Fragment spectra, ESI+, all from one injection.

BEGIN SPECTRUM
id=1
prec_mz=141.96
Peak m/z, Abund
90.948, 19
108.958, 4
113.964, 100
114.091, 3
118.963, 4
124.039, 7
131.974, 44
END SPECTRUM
Likely inorganic or metal-containing ion. Estimated probability 0.80. tR 71 s.

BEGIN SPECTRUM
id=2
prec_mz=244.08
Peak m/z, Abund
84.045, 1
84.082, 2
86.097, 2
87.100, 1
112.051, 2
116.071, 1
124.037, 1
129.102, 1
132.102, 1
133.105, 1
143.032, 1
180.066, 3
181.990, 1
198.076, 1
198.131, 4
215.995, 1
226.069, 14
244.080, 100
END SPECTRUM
By mass alone: 132.102 C6H14NO2+, 116.071 C5H10NO2+, 86.097 C5H12N+, 84.045 C4H6NO+. Possible markers: 86.097 (leucine or isoleucine immonium). No confident formula. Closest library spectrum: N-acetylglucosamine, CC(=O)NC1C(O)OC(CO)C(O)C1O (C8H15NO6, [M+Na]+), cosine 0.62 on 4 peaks; too weak to name it. tR 70 s.

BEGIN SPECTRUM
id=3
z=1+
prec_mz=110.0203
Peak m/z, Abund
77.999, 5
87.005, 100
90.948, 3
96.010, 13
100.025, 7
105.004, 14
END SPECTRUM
Reads as magnesium adduct ion (MgC2H4N3O+). Estimated probability 0.92. tR 71 s.

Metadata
Organism: Homo sapiens
Acquired on: Q Exactive
Material: feces
Method: Q Exactive
Study: AMG SeedGrant
Tags: fecal, American gut, uk gut
